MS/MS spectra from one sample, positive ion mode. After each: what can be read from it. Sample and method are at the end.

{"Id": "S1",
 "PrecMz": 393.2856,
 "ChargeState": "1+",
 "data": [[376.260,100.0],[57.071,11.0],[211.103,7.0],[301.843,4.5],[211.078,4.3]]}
[M+NH4]+ of C21H33N3O3; best candidate, uncertain: CC(C)(C)C(=O)Nc1cc(NC(=O)C(C)(C)C)cc(NC(=O)C(C)(C)C)c1. Likely class: Benzene and substituted derivatives. This ion alone may not settle the call. Elutes at 155 s.
Annotated peaks: 57.071 C4H9+; 376.260 C21H34N3O3+ (NH3 lost)

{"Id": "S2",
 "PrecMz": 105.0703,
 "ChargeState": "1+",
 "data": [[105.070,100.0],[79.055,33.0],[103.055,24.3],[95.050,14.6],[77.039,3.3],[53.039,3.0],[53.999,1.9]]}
Ion formula C8H9+; adduct and structure open. Elutes at 157 s.

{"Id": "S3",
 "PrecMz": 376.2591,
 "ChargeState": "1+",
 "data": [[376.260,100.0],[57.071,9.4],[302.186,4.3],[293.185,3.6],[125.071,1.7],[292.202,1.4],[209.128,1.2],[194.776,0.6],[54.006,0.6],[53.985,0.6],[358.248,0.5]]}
[M+H]+ of C21H33N3O3, probably CC(C)(C)C(=O)Nc1cc(NC(=O)C(C)(C)C)cc(NC(=O)C(C)(C)C)c1. Likely class: Benzene and substituted derivatives. Elutes at 158 s.
Annotated peaks: 57.071 C4H9+ (piece *C(C)(C)C); 125.071 C6H9N2O+; 209.128 C11H17N2O2+; 292.202 C16H26N3O2+ (piece *Nc1cc(NC(=O)C(C)(C)C)cc(NC(=O)C(C)(C)C)c1); 302.186 C17H24N3O2+ (C4H10O lost); 358.248 C21H32N3O2+ (H2O lost); 376.260 C21H34N3O3+ precursor
Ranked candidates for C21H33N3O3 [M+H]+: CC(C)(C)C(=O)Nc1cc(NC(=O)C(C)(C)C)cc(NC(=O)C(C)(C)C)c1: 0.73; something else: 0.27

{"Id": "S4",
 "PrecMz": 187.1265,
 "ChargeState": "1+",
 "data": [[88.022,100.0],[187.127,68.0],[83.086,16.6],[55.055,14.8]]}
[M+H]+ of C9H18N2S, probably 3-cyclohexyl-1,1-dimethylthiourea, CN(C)C(=S)NC1CCCCC1. Elutes at 172 s.
Annotated peaks: 55.055 C4H7+; 83.086 C6H11+ (piece *C1CCCCC1); 88.022 C3H6NS+ (C6H13N lost); 187.127 C9H19N2S+ precursor
Ranked candidates for C9H18N2S [M+H]+: 3-cyclohexyl-1,1-dimethylthiourea, CN(C)C(=S)NC1CCCCC1: 0.77; something else: 0.23

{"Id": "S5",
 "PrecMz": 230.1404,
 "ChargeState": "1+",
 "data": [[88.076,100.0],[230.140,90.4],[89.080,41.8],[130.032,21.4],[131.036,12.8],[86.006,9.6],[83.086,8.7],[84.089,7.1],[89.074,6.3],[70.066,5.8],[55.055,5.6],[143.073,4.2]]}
[M+H]+ of C11H20N2OS; best candidate, uncertain: N-cyclohexylmorpholine-4-carbothioamide, S=C(NC1CCCCC1)N1CCOCC1. Likely class: Oxazinanes. The selected precursor is its M+1 isotope peak. Elutes at 174 s.

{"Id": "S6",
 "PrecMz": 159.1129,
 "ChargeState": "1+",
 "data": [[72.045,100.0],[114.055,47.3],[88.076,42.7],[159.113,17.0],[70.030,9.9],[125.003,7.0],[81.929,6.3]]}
[M+H]+ of C7H14N2O2; best candidate, uncertain: N,N-dimethylmorpholine-4-carboxamide, CN(C)C(=O)N1CCOCC1. Likely class: Oxazinanes. Elutes at 191 s.
Annotated peaks: 70.030 C3H4NO+ (C4H11NO lost); 72.045 C3H6NO+ (C4H9NO lost); 88.076 C4H10NO+ (C3H5NO lost); 114.055 C5H8NO2+ (C2H7N lost); 159.113 C7H15N2O2+ precursor
Ranked candidates for C7H14N2O2 [M+H]+: N,N-dimethylmorpholine-4-carboxamide, CN(C)C(=O)N1CCOCC1: 0.60; something else: 0.40

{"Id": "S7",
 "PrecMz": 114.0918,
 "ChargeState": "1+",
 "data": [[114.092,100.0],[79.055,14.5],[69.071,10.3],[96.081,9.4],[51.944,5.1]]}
[M+H]+ of C6H11NO; best candidate, uncertain: Caprolactam, OC1=NCCCCC1. Elutes at 198 s.
Annotated peaks: 69.071 C5H9+ (CH3NO lost); 79.055 C6H7+ (H2O + NH3 lost); 96.081 C6H10N+ (H2O lost); 114.092 C6H12NO+ precursor
Ranked candidates for C6H11NO [M+H]+: Caprolactam, OC1=NCCCCC1: 0.69; something else: 0.31

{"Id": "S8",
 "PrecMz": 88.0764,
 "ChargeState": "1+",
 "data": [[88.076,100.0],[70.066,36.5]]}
Precursor loses H2O to 70.066. Elutes at 255 s.

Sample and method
Organism or sample type: Homo sapiens
Acquired on: Thermo Q Exactive HF hybrid Orbitrap
Run details: treatment: vehicle (PBS); material: cultured PDAC cells; chromatography: HILIC; WatersTM CSH-C18 (2.1 x100 mm, 1.7 μm)
Title: Targeting Pancreatic Cancer Metabolic Dependencies through Glutamine Antagonism (Lipidomics-human)
Repository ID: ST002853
